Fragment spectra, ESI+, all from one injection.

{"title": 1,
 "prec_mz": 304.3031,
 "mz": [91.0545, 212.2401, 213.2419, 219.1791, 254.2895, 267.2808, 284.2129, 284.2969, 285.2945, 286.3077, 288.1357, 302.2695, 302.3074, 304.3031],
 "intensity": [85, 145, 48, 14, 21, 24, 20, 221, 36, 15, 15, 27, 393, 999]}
Ion formula probably C21H38N+. A better scan would help confirm this. RT 7.3 min.

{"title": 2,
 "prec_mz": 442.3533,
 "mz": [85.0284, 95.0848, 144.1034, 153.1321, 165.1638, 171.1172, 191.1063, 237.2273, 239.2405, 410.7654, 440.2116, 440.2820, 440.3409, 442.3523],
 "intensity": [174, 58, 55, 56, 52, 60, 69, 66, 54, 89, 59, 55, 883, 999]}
Ion formula probably C25H48NO5+. A better scan would help confirm this. RT 7.4 min.

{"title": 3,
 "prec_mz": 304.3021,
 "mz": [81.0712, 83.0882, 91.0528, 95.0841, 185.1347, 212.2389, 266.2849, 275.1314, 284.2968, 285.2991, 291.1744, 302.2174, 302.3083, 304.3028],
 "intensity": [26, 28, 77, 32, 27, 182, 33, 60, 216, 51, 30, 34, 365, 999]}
Benzododecinium, CCCCCCCCCCCC[N+](C)(C)Cc1ccccc1 or a close isomer (C21H38N, [M]+). RT 7.3 min.

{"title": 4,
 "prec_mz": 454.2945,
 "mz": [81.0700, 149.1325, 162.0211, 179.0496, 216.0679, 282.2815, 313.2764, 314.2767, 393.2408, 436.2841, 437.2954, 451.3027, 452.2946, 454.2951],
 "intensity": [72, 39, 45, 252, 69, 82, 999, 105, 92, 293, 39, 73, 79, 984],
 "ann": ["C6H9+", "", "", "", "", "C18H36NO+ (loss of C3H9O6P)", "C19H37O3+ (loss of C2H8NO4P)", "", "C19H38O6P+ (loss of C2H7NO)", "C21H43NO6P+ (loss of H2O)", "", "", "", "C21H45NO7P+ (precursor)"]}
A weak lead: LPE 16:0, C21H44NO7P, [M+H]+. RT 7.5 min.

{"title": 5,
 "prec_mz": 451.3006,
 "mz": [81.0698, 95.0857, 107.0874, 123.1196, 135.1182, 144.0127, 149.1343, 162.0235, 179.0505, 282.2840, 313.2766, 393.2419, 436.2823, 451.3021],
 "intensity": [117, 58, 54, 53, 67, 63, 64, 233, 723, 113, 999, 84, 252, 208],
 "ann": ["C6H9+", "C7H11+", "C8H11+", "C9H15+", "C10H15+", "C5H6NO2S+", "C11H17+", "C5H8NO3S+", "", "C18H36NO+ (loss of C7H7NO2S)", "C19H37O3+ (loss of C6H6N2S)", "", "", "C25H43N2O3S+ (precursor)"]}
Ion formula probably C25H43N2O3S+. A better scan would help confirm this. RT 7.5 min.

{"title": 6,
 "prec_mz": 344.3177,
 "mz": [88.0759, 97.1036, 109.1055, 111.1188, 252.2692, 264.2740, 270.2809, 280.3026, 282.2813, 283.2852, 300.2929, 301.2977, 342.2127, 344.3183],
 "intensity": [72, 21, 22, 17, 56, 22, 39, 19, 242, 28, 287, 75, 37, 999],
 "ann": ["C4H10NO+", "C7H13+", "", "C8H15+", "C17H34N+ (loss of C3H8O3)", "", "C17H36NO+ (loss of C3H6O2)", "C19H38N+ (loss of CH2O2 + H2O)", "C18H36NO+ (loss of C2H6O2)", "", "C18H38NO2+ (loss of C2H4O)", "", "", "C20H42NO3+ (precursor)"]}
Likely formula C20H41NO3 ([M+H]+, ion C20H42NO3+). RT 7.4 min.
Chance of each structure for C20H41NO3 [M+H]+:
4-(hydroxymethyl)-2-methyl-6-tetradecyl-1,3-oxazinan-5-ol, CCCCCCCCCCCCCCC1OC(C)NC(CO)C1O (0.10)
something else (0.90)

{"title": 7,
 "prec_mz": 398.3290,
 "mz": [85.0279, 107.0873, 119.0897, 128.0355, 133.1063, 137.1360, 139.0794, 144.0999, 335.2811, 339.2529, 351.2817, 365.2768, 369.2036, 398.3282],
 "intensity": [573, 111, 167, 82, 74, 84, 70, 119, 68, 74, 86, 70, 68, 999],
 "ann": ["C4H5O2+", "C8H11+", "", "C5H6NO3+", "", "", "", "", "", "C20H35O4+ (loss of C3H9N)", "", "", "", "C23H44NO4+ (precursor)"]}
The ion is C23H44NO4+. A better scan would help confirm this. RT 7.4 min.

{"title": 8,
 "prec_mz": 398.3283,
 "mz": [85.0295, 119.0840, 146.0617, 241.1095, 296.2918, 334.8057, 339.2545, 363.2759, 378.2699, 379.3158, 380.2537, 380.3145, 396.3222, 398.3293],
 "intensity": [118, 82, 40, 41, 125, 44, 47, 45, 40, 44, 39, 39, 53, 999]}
The ion is C23H44NO4+. A better scan would help confirm this. RT 7.4 min.

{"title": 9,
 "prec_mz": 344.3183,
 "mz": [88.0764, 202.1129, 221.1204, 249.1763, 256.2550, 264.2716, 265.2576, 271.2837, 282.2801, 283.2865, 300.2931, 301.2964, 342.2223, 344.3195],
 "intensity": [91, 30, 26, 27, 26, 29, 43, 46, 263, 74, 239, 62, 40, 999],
 "ann": ["C4H10NO+", "", "", "", "", "C18H34N+ (loss of C2H8O3)", "C18H33O+ (loss of C2H9NO2)", "", "C18H36NO+ (loss of C2H6O2)", "", "C18H38NO2+ (loss of C2H4O)", "", "", ""]}
Ion formula probably C20H42NO3+. RT 7.4 min.

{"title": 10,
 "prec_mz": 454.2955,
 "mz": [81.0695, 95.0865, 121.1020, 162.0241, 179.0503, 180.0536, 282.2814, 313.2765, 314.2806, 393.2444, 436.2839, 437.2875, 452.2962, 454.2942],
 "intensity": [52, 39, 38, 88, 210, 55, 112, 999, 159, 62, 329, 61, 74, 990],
 "ann": ["C6H9+", "", "", "", "", "", "C18H36NO+ (loss of C3H9O6P)", "C19H37O3+ (loss of C2H8NO4P)", "", "C19H38O6P+ (loss of C2H7NO)", "C21H43NO6P+ (loss of H2O)", "", "", "C21H45NO7P+ (precursor)"]}
A weak lead: LPE 16:0, C21H44NO7P, [M+H]+. RT 7.5 min.

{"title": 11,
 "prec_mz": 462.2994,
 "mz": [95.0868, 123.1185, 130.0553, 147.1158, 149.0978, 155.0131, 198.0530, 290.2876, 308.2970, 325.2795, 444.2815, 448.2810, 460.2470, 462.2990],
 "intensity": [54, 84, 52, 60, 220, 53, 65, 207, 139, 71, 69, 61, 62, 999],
 "ann": ["C7H11+", "C9H15+", "", "", "C10H13O+", "", "C5H13NO5P+", "C20H36N+ (loss of C3H9O6P)", "C20H38NO+ (loss of C3H7O5P)", "C20H37O3+ (loss of C3H8NO3P)", "", "C22H43NO6P+ (loss of CH2)", "", "C23H45NO6P+ (precursor)"]}
A weak lead: LPE O-18:3, C23H44NO6P, [M+H]+. A better scan would help confirm this. RT 7.4 min.

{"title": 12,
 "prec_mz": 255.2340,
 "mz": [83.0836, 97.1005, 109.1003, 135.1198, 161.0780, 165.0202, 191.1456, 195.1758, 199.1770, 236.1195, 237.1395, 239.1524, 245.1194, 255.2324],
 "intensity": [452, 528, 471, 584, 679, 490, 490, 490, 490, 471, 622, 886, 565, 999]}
Ion formula probably C16H31O2+. A better scan would help confirm this. Some main peaks are unassigned, so the spectrum may be mixed. RT 7.3 min.

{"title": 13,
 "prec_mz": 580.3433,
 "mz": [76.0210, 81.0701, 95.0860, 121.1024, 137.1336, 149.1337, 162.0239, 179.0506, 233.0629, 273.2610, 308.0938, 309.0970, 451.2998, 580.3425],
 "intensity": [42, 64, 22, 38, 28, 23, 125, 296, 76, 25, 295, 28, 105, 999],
 "ann": ["C2H6NS+", "C6H9+", "C7H11+", "C9H13+", "C10H17+", "C11H17+", "C5H8NO3S+", "", "", "", "", "", "", "C30H50N3O6S+ (precursor)"]}
Tentatively CC(C)=CCCC(C)=CCCC(C)=CCCC(C)=CCSCC(NC(=O)CCC(N)C(=O)O)C(=O)NCC(=O)O or a related isomer (C30H49N3O6S, [M+H]+). RT 7.4 min.
Chance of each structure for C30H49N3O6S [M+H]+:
CC(C)=CCCC(C)=CCCC(C)=CCCC(C)=CCSCC(NC(=O)CCC(N)C(=O)O)C(=O)NCC(=O)O (0.65)
CC(C)=CCCC(C)=CCCC(C)=CCCC(C)=CCNC(CCC(=O)NC(CS)C(=O)NCC(=O)O)C(=O)O (0.09)
something else (0.26)

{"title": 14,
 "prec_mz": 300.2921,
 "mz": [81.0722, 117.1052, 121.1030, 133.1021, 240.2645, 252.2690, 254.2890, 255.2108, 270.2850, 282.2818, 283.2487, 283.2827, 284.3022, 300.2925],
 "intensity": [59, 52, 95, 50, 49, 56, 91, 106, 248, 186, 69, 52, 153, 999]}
Ion formula probably C18H38NO2+. RT 7.4 min.

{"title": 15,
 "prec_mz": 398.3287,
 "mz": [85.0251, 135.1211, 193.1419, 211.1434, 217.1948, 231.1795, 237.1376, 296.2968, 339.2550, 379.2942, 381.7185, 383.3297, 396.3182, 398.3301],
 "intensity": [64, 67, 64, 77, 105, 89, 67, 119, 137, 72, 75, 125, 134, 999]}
The ion is C23H44NO4+. A better scan would help confirm this. RT 7.5 min.

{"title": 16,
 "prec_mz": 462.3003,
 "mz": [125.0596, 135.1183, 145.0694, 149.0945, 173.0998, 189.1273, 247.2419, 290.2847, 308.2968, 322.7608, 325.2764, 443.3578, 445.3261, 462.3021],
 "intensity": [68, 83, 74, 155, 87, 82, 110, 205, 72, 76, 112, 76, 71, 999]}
Ion formula probably C23H45NO6P+. A better scan would help confirm this. RT 7.4 min.

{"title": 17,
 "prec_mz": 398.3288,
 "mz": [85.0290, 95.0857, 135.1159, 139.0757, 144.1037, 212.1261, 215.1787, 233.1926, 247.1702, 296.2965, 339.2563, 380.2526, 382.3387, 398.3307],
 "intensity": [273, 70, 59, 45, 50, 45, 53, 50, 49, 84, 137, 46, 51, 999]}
The ion is C23H44NO4+. A better scan would help confirm this. RT 7.4 min.

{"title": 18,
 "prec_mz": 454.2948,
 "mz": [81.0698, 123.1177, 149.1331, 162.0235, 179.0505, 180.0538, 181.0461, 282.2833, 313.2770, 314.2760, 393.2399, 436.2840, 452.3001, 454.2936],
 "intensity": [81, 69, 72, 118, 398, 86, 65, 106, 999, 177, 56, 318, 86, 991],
 "ann": ["C6H9+", "C9H15+", "C11H17+", "", "", "", "", "C18H36NO+ (loss of C3H9O6P)", "C19H37O3+ (loss of C2H8NO4P)", "", "C19H38O6P+ (loss of C2H7NO)", "C21H43NO6P+ (loss of H2O)", "", "C21H45NO7P+ (precursor)"]}
A weak lead: LPE 16:0, C21H44NO7P, [M+H]+. RT 7.5 min.

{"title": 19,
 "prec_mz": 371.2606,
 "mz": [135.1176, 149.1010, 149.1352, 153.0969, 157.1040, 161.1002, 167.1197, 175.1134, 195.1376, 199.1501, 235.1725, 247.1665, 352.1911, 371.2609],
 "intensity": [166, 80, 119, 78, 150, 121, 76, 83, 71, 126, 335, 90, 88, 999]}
The ion is C24H35O3+. A better scan would help confirm this. RT 7.4 min.

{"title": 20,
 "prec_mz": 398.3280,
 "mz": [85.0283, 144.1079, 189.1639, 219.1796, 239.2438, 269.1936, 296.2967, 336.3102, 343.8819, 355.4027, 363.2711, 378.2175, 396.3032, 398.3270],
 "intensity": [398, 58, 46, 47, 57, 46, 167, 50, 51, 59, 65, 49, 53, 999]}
Ion formula probably C23H44NO4+. RT 7.4 min.

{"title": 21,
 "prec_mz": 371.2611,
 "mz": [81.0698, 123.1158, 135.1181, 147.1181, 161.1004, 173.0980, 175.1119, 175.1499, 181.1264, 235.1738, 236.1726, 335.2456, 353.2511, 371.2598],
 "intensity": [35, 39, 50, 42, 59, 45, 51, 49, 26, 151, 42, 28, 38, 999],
 "ann": ["C6H9+", "", "C10H15+", "C11H15+", "", "C12H13O+ (loss of C12H22O2)", "C12H15O+ (loss of C12H20O2)", "C13H19+ (loss of C11H16O3)", "", "C15H23O2+ (loss of C9H12O)", "", "", "C24H33O2+ (loss of H2O)", "C24H35O3+ (precursor)"]}
Ion formula probably C24H35O3+. RT 7.4 min.

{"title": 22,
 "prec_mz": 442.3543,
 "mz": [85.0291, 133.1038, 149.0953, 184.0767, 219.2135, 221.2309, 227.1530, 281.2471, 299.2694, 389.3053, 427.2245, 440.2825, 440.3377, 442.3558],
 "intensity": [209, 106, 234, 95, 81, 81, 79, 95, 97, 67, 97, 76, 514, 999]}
Ion formula probably C25H48NO5+. A better scan would help confirm this. RT 7.4 min.

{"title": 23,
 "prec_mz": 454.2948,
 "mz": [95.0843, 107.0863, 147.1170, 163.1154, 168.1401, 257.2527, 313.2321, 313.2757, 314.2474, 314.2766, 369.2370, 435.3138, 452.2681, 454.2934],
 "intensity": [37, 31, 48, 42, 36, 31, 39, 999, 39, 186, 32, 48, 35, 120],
 "ann": ["", "", "C11H15+", "", "", "", "", "C19H37O3+ (loss of C2H8NO4P)", "", "", "", "", "", "C21H45NO7P+ (precursor)"]}
Ion formula probably C21H45NO7P+. RT 7.4 min.

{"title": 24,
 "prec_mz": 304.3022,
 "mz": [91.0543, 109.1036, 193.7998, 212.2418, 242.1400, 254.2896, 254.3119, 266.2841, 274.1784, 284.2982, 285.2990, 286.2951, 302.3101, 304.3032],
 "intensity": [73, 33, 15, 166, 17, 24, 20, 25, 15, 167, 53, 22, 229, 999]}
Ion formula probably C21H38N+. A better scan would help confirm this. RT 7.3 min.

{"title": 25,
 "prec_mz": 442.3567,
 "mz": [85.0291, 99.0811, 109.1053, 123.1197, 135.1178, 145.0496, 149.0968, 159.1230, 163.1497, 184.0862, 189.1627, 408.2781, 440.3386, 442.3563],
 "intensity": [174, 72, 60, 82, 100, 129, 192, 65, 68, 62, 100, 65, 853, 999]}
Ion formula probably C25H48NO5+. A better scan would help confirm this. RT 7.4 min.

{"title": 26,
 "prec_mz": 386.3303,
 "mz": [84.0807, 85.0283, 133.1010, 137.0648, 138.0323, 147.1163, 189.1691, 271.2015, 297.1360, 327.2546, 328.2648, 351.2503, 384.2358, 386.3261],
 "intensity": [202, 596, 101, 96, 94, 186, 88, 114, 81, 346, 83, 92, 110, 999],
 "ann": ["C5H10N+", "C4H5O2+", "C10H13+", "", "", "C11H15+", "", "", "", "C19H35O4+ (loss of C3H9N)", "", "", "", "C22H44NO4+ (precursor)"]}
Ion formula probably C22H44NO4+. A better scan would help confirm this. RT 7.4 min.

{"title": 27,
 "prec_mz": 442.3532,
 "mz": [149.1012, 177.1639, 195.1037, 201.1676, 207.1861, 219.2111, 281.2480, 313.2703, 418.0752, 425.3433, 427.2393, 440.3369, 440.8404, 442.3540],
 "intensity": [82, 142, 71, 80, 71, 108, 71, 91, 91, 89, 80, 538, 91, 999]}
Ion formula probably C25H48NO5+. A better scan would help confirm this. RT 7.4 min.

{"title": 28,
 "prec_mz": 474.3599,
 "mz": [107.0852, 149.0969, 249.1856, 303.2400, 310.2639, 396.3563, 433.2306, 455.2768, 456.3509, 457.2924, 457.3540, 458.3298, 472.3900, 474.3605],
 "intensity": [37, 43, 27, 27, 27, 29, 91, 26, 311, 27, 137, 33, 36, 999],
 "ann": ["C8H11+", "C10H13O+", "C16H25O2+", "", "", "", "", "", "C29H46NO3+ (loss of H2O)", "", "", "C28H44NO4+ (loss of CH4)", "", "C29H48NO4+ (precursor)"]}
Ion formula probably C29H48NO4+. RT 7.5 min.

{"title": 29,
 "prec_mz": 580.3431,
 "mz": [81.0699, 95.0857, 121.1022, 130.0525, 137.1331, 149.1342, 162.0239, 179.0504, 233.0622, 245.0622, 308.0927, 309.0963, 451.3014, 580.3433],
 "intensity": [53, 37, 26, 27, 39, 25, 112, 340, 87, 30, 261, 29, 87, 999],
 "ann": ["C6H9+", "C7H11+", "C9H13+", "C5H8NO3+", "C10H17+", "C11H17+", "C5H8NO3S+", "", "", "", "", "", "C25H43N2O3S+ (loss of C5H7NO3)", "C30H50N3O6S+ (precursor)"]}
Tentatively CC(C)=CCCC(C)=CCCC(C)=CCCC(C)=CCSCC(NC(=O)CCC(N)C(=O)O)C(=O)NCC(=O)O or a related isomer (C30H49N3O6S, [M+H]+). Likely class: Carboxylic acids and derivatives. RT 7.4 min.
Chance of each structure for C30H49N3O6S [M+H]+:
CC(C)=CCCC(C)=CCCC(C)=CCCC(C)=CCSCC(NC(=O)CCC(N)C(=O)O)C(=O)NCC(=O)O (0.65)
CC(C)=CCCC(C)=CCCC(C)=CCCC(C)=CCNC(CCC(=O)NC(CS)C(=O)NCC(=O)O)C(=O)O (0.09)
something else (0.26)

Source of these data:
Sample origin: Mus musculus
Acquired on: maXis
Genotype: Cd8a knockout
Antibiotics: none
Health: NASH, HCC, CD8KO
Extract: ethanol-water (9:1)
Time: 11 months
Material: feces
Strain: C57Bl/6
Treatment: high-fat diet
Method: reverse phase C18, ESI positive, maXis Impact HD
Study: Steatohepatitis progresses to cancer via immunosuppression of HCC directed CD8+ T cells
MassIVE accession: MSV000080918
